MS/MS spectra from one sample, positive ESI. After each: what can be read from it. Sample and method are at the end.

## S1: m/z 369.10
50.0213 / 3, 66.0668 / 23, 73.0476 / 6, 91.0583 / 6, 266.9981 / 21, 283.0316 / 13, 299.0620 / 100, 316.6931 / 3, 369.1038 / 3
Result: Likely siloxane background ion. Estimated probability 0.95. RT = 2 s

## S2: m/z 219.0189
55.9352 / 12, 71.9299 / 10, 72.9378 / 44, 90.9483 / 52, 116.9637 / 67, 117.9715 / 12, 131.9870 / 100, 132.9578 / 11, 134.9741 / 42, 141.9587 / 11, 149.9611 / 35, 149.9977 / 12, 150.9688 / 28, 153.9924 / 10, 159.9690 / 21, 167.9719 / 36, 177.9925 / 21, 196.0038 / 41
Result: Likely inorganic or metal-containing ion. Estimated probability 0.80. RT = 14 s

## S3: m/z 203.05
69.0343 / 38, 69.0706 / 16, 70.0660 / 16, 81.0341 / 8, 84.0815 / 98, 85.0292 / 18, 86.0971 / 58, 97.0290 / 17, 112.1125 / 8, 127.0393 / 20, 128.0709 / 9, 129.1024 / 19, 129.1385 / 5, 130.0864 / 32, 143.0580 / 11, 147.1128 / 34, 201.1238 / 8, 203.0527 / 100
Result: No formula scored well. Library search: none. RT = 16 s

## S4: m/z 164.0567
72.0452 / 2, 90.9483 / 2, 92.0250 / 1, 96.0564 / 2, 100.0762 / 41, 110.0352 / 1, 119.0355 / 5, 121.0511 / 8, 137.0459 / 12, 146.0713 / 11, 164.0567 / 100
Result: No formula scored well. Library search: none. RT = 17 s

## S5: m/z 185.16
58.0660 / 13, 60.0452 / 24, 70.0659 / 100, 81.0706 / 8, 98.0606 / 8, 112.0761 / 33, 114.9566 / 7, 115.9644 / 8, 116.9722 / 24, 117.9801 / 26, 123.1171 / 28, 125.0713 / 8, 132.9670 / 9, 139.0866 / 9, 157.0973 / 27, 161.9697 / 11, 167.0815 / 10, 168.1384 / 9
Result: No formula scored well. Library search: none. RT = 19 s

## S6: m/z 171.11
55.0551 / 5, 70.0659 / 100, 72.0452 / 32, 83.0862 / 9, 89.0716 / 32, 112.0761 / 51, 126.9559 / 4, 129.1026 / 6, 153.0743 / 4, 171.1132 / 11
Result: No formula scored well. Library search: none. RT = 21 s

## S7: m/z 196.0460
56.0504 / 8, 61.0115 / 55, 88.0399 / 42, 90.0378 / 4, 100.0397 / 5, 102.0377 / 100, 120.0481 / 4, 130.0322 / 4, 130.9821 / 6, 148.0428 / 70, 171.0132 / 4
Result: No formula scored well. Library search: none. RT = 30 s

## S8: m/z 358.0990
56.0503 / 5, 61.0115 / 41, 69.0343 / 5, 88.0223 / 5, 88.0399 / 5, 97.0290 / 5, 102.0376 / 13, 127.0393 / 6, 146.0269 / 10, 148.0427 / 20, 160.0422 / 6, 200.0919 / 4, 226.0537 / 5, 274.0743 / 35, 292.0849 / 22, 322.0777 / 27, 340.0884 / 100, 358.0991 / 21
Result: No formula scored well. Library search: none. RT = 39 s

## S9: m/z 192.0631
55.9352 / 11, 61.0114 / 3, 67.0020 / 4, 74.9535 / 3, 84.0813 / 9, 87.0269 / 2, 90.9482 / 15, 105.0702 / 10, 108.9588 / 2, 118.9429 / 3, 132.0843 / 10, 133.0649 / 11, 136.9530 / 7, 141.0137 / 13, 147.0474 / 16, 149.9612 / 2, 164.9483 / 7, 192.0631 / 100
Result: No formula scored well. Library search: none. RT = 46 s

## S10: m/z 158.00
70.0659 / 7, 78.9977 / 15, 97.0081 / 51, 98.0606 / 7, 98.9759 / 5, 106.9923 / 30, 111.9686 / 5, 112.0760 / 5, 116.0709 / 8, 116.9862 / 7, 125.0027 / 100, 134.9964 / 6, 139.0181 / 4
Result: No formula scored well. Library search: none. RT = 47 s

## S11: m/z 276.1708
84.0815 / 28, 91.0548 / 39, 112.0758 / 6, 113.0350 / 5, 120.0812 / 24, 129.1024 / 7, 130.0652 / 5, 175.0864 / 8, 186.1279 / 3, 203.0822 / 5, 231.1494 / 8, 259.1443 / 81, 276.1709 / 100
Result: No formula scored well. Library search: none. RT = 62 s

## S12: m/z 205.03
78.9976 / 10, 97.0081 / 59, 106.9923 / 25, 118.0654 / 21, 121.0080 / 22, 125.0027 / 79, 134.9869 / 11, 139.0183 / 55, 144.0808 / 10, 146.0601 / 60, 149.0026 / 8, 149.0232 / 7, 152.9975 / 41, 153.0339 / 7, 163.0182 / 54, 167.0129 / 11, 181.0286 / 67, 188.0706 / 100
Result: Likely calcium adduct ion: CaC7H14O2Cl+. Estimated probability 0.73. RT = 74 s

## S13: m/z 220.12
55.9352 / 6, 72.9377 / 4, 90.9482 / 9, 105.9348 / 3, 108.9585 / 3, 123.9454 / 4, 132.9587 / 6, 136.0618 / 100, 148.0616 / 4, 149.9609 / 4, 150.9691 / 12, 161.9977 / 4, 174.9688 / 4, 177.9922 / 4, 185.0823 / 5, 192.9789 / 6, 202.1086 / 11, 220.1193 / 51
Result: No formula scored well. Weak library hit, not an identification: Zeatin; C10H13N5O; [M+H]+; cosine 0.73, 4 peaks. RT = 78 s

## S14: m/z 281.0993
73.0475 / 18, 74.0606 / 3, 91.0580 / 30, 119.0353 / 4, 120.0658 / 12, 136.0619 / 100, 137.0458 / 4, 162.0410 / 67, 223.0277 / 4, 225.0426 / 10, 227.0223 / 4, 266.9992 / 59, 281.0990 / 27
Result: No formula scored well. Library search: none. RT = 84 s

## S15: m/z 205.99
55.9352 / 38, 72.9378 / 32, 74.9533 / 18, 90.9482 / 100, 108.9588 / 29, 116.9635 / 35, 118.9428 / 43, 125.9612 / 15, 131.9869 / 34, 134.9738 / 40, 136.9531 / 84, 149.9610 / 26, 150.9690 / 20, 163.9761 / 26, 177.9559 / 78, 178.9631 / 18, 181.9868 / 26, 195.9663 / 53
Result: Likely inorganic or metal-containing ion. Estimated probability 0.80. RT = 91 s

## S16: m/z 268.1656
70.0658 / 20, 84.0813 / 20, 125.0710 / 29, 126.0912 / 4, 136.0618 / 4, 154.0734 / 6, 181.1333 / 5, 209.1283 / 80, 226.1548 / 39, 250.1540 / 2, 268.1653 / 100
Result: No formula scored well. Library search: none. RT = 92 s

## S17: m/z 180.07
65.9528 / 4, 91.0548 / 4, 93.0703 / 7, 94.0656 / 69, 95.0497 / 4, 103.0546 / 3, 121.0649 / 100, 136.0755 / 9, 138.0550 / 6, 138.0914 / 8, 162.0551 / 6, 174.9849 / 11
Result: No formula scored well. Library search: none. RT = 98 s

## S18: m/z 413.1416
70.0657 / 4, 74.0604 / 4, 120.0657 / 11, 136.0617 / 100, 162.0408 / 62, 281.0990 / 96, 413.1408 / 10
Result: No formula scored well. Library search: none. RT = 103 s

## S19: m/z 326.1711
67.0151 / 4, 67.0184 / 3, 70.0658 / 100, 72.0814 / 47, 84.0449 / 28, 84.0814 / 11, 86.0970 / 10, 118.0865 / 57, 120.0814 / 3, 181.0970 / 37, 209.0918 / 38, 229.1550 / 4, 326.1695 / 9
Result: No formula scored well. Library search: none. RT = 103 s

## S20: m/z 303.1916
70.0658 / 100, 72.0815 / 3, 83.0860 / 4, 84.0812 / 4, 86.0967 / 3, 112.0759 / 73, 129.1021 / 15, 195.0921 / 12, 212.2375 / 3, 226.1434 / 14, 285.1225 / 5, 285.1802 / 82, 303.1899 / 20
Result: No formula scored well. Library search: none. RT = 112 s

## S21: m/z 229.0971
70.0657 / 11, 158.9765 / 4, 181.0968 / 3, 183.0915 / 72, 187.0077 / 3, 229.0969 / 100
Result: No formula scored well. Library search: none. RT = 112 s

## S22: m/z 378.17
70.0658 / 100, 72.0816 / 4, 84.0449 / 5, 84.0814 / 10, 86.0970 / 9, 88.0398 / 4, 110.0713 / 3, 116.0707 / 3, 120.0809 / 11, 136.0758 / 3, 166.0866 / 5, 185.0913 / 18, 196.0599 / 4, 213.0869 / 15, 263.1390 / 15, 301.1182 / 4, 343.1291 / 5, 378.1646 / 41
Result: No formula scored well. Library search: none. RT = 115 s

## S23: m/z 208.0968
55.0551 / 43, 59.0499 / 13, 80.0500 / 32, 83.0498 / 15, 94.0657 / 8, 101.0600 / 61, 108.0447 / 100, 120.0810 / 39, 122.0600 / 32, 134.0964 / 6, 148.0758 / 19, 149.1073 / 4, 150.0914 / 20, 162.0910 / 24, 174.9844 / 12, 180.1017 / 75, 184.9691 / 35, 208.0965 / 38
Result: No formula scored well. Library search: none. RT = 119 s

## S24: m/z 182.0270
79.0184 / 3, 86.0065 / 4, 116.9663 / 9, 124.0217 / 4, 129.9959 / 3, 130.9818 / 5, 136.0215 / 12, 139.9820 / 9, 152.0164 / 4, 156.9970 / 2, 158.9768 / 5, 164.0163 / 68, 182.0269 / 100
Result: No formula scored well. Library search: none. RT = 124 s

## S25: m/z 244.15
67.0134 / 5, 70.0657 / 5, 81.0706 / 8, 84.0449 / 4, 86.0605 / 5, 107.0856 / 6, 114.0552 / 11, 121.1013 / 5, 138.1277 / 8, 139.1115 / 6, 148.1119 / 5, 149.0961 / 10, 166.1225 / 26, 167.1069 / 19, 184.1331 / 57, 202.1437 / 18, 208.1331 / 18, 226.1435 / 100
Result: No formula scored well. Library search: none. RT = 132 s

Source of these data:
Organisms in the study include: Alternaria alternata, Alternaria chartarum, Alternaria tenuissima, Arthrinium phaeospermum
Acquired on: Q Exactive Plus
Preparation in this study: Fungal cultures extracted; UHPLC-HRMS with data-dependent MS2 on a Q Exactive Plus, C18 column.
Method: UHPLC-HRMS ddMS2 C18 Q Exactive Plus
Dataset: environmental fungi dataset 01
